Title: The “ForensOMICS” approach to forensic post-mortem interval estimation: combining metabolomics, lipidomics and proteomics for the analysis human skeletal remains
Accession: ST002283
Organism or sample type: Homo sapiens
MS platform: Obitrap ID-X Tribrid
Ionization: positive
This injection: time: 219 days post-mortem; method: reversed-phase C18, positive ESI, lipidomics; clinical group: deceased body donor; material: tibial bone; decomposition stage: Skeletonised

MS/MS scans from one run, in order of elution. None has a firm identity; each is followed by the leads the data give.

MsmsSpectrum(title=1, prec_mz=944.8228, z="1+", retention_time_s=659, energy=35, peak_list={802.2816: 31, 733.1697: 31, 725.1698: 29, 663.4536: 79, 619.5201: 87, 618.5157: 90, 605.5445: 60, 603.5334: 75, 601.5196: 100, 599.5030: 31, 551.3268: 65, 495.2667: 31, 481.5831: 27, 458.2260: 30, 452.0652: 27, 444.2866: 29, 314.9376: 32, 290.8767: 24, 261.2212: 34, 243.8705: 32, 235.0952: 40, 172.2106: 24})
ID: Composition C59H110NO7+; not identified further. This scan alone may not settle the call.

MsmsSpectrum(title=2, prec_mz=918.8098, z="1+", retention_time_s=659, energy=35, peak_list={918.8109: (22, "C57H108NO7+ (precursor)"), 883.7731: (38, "C57H103O6+"), 663.4531: 17, 619.5214: 43, 618.5151: 26, 617.5128: (100, "C39H69O5+"), 605.5453: 27, 603.5334: (57, "C39H71O4+"), 601.5187: (80, "C39H69O4+"), 599.5015: 20, 591.4971: (44, "C37H67O5+"), 577.5175: (40, "C37H69O4+"), 339.2890: (19, "C21H39O3+"), 279.2315: (13, "C18H31O2+"), 265.2517: (8, "C18H33O+"), 261.2209: (18, "C18H29O+"), 251.2367: (9, "C17H31O+"), 243.2097: (9, "C18H27+"), 135.1164: (14, "C10H15+"), 121.1009: (10, "C9H13+"), 109.1008: (12, "C8H13+"), 95.0852: (18, "C7H11+")})
ID: Best ion formula, uncertain: C57H108NO7+.

MsmsSpectrum(title=3, prec_mz=936.7991, z="1+", retention_time_s=659, energy=35, peak_list={936.7883: (6, "C60H106NO6+ (precursor)"), 873.7294: (55, "C58H97O5+"), 567.4396: (15, "C37H59O4+"), 565.4246: (6, "C37H57O4+"), 549.4288: (100, "C37H57O3+"), 506.3606: (5, "C33H48NO3+"), 447.3804: 4, 429.3717: (38, "C29H49O2+"), 427.3561: (9, "C29H47O2+"), 416.3640: 5, 327.0231: 4, 301.1429: (7, "C18H21O4+"), 283.1317: (8, "C18H19O3+"), 265.8795: 4, 224.2490: 3, 205.1215: (7, "C13H17O2+"), 189.0903: (5, "C12H13O2+"), 165.0904: (45, "C10H13O2+"), 151.0749: (6, "C9H11O2+"), 133.0853: 5, 123.0433: 3, 121.1007: 3})
ID: Best ion formula, uncertain: C60H106NO6+. (p = 0.69)

MsmsSpectrum(title=4, prec_mz=838.7485, retention_time_s=660, energy=35, peak_list={575.4999: 39, 565.4809: (48, "C35H65O5+"), 551.5023: (59, "C35H67O4+"), 547.4698: 35, 523.4724: (100, "C33H63O4+"), 481.9294: 27, 212.1929: 26, 147.9818: 26, 139.1698: 22, 120.1054: 24, 120.0384: 19, 117.9522: 18, 111.1164: (23, "C8H15+"), 95.0850: (15, "C7H11+")})
ID: Best ion formula, uncertain: C51H100NO7+. (p = 0.77)

MsmsSpectrum(title=5, prec_mz=792.7051, retention_time_s=660, energy=35, peak_list={603.5378: 12, 493.3879: (14, "C30H53O5+"), 454.7764: 10, 447.3838: 16, 429.3730: 27, 309.1909: 10, 302.9897: 9, 264.2688: 20, 221.1379: 15, 199.1248: 11, 178.1147: 11, 177.1119: 40, 165.0905: (9, "C10H13O2+"), 134.0890: 9, 133.0855: 100, 131.0698: (8, "C6H11O3+"), 117.0906: (16, "C6H13O2+"), 110.9644: 6, 104.9580: 6, 97.1009: (14, "C7H13+"), 89.0594: 94, 87.0437: (16, "C4H7O2+")})
ID: Best ion formula, uncertain: C49H94NO6+. The spectrum may be mixed.

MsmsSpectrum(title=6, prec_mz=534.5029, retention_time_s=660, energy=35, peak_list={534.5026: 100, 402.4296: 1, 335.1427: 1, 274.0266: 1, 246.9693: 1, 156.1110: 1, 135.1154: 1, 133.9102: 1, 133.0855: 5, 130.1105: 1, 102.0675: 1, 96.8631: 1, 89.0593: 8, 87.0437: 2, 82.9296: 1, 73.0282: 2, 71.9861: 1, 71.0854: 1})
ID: Small ions: 89.0593 C4H9O2+, 87.0437 C4H7O2+, 73.0282 C3H5O2+, 71.0854 C5H11+. No formula scored well. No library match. The spectrum may be mixed.

MsmsSpectrum(title=7, prec_mz=864.7626, z="1+", retention_time_s=660, energy=35, peak_list={679.4129: 7, 591.4973: (100, "C37H67O5+"), 577.5179: (19, "C37H69O4+"), 573.4861: 16, 565.4811: (16, "C35H65O5+"), 551.5036: (27, "C35H67O4+"), 549.4863: (49, "C35H65O4+"), 547.4728: 8, 388.3363: 6, 307.0960: 6, 279.2310: (7, "C18H31O2+"), 236.9121: 6, 196.8954: 5, 153.1273: (5, "C10H17O+"), 147.0685: 5, 135.1166: (7, "C10H15+"), 133.0855: 14, 123.1165: (5, "C9H15+"), 121.1009: (13, "C9H13+"), 109.1008: (10, "C8H13+"), 97.1009: (5, "C7H13+"), 95.0852: (14, "C7H11+")})
ID: Best ion formula, uncertain: C53H102NO7+.

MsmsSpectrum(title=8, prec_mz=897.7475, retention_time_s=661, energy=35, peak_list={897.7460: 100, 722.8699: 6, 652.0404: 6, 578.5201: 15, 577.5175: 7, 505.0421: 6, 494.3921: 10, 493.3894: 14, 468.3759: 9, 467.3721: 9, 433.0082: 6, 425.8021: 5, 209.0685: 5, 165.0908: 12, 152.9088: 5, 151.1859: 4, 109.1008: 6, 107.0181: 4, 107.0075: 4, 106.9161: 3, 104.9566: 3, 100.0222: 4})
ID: Composition C55H102NaO7+; not identified further. This scan alone may not settle the call.
